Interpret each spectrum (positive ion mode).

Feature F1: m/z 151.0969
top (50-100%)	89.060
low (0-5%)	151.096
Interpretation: C6H15O4+; most likely C6H14O4 as [M+H]+. No structure assigned. Retention 4.3 min. Energy setting: 30.
Peak assignments: m/z 151.096 C6H15O4+ precursor | m/z 89.060 C4H9O2+ (loss of C2H6O2)
Chance of each structure for C6H14O4 [M+H]+: Triethylene glycol, OCCOCCOCCO: 41% | none of these: 59%

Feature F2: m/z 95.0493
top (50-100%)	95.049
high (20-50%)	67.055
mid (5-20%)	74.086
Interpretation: Composition C6H7O+; not identified further. This scan alone may not settle the call. Retention 4.3 min. Energy setting: 30.
Peak assignments: m/z 95.049 C6H7O+ precursor | m/z 67.055 C5H7+ (loss of CO)

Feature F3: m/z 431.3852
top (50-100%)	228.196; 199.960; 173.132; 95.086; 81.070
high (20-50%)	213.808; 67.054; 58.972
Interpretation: Best ion formula, uncertain: C24H51N2O4+. This scan alone may not settle the call. Retention 4.3 min. Energy setting: 30.
Peak assignments: m/z 228.196 C13H26NO2+ | m/z 173.132 C13H17+ | m/z 95.086 C7H11+ | m/z 81.070 C6H9+ | m/z 67.054 C5H7+

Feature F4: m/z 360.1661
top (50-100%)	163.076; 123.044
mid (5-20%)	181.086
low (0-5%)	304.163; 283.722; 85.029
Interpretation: Tentatively CC(=O)CCc1ccc(OC2OC(CO)C(O)C(O)C2O)c(O)c1 or a related isomer (C16H22O8, [M+NH4]+). Class: Organooxygen compounds. Retention 4.3 min. Energy setting: 30.
Peak assignments: m/z 181.086 C10H13O3+ | m/z 163.076 C10H11O2+ | m/z 123.044 C7H7O2+ | m/z 85.029 C4H5O2+
Chance of each structure for C16H22O8 [M+NH4]+: Myzodendrone, CC(=O)CCc1ccc(O)c(OC2OC(CO)C(O)C(O)C2O)c1: 16% | CC(=O)CCc1ccc(OC2OC(CO)C(O)C(O)C2O)c(O)c1: 8% | none of these: 76%

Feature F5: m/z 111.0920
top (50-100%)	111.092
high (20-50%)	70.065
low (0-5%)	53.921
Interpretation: Composition C6H11N2+; not identified further. This scan alone may not settle the call. Retention 4.4 min. Energy setting: 30.
Peak assignments: m/z 111.092 C6H11N2+ precursor | m/z 70.065 C4H8N+ (loss of C2H3N)

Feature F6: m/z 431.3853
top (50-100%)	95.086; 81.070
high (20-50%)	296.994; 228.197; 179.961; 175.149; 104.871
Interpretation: Best ion formula, uncertain: C24H51N2O4+. This scan alone may not settle the call. Retention 4.3 min. Energy setting: 30.
Peak assignments: m/z 228.197 C13H26NO2+ | m/z 175.149 C13H19+ | m/z 95.086 C7H11+ | m/z 81.070 C6H9+

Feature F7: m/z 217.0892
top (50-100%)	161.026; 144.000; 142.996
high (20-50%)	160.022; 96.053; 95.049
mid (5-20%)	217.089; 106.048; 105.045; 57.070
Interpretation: Reads as magnesium adduct ion (MgC4H16N3O4Na+). Retention 4.4 min. Energy setting: 30.

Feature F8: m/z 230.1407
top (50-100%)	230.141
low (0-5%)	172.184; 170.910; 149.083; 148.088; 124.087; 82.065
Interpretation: Composition C12H16N5+; not identified further. Class: Diazines. This scan alone may not settle the call. Retention 4.3 min. Energy setting: 30.
Peak assignments: m/z 230.141 C12H16N5+ precursor | m/z 149.083 C7H9N4+ (loss of C5H7N) | m/z 148.088 C8H10N3+ (loss of C4H6N2) | m/z 124.087 C6H10N3+ | m/z 82.065 C5H8N+

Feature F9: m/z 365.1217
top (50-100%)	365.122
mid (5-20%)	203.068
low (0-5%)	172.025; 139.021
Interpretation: Best ion formula, uncertain: C16H22NaO8+. Retention 4.3 min. Energy setting: 30.
Peak assignments: m/z 365.122 C16H22NaO8+ precursor | m/z 203.068 C10H12NaO3+
Chance of each structure for C16H22O8 [M+Na]+: 4-Hydroxy-3-(2-hydroxyethyl)acetophenone 4-glucoside, CC(=O)c1ccc(OC2OC(CO)C(O)C(O)C2O)c(CCO)c1: 7% | Praeroside, CCC(=O)c1ccc(OC2OC(CO)C(O)C(O)C2O)c(OC)c1: 4% | none of these: 89%

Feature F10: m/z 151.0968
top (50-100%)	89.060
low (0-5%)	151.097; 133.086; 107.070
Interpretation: [M+H]+ of C6H14O4, probably Triethylene glycol, OCCOCCOCCO. Class: Organooxygen compounds. Retention 4.3 min. Energy setting: 30.
Peak assignments: m/z 151.097 C6H15O4+ precursor | m/z 89.060 C4H9O2+ (loss of C2H6O2)
Chance of each structure for C6H14O4 [M+H]+: Triethylene glycol, OCCOCCOCCO: 81% | none of these: 19%

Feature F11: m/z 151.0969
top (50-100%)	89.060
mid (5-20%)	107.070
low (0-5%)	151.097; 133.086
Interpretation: [M+H]+ of C6H14O4, probably Triethylene glycol, OCCOCCOCCO. Retention 4.4 min. Energy setting: 30.
Peak assignments: m/z 151.097 C6H15O4+ precursor | m/z 107.070 C4H11O3+ (loss of C2H4O) | m/z 89.060 C4H9O2+ (loss of C2H6O2)
Chance of each structure for C6H14O4 [M+H]+: Triethylene glycol, OCCOCCOCCO: 81% | none of these: 19%

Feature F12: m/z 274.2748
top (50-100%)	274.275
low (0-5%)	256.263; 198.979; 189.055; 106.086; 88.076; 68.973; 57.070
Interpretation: Composition C16H36NO2+; not identified further. Retention 4.4 min. Energy setting: 30.

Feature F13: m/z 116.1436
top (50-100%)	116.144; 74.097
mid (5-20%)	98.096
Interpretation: C7H18N+; most likely C7H17N as [M+H]+. No structure assigned. This scan alone may not settle the call. Retention 4.3 min. Energy setting: 30.
Peak assignments: m/z 116.144 C7H18N+ precursor | m/z 74.097 C4H12N+ (loss of C3H6)
Chance of each structure for C7H17N [M+H]+: CCCN(CC)CC: 22% | N-methyl-N-propan-2-ylpropan-2-amine, CC(C)N(C)C(C)C: 4% | N-methyl-N-propan-2-ylpropan-1-amine, CCCN(C)C(C)C: 4% | none of these: 70%

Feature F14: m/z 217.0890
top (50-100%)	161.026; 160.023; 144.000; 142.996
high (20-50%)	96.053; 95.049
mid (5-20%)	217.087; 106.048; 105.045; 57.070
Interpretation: Reads as magnesium adduct ion (MgC4H16N3O4Na+). Retention 4.3 min. Energy setting: 30.

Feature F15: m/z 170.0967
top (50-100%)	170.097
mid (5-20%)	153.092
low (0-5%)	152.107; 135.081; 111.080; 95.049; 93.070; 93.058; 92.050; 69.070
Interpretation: Composition C12H12N+; not identified further. May be an in-source fragment. Retention 4.3 min. Energy setting: 30.

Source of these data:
Source: Homo sapiens
Instrument: Thermo Q Exactive Plus Orbitrap
Study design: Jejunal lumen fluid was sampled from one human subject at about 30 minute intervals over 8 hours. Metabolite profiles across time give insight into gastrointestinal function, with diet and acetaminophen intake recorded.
Time: time point 7
Method: HILIC, positive mode
Material: jejunum lumen supernatant
This injection: factor: Time point 7
Project: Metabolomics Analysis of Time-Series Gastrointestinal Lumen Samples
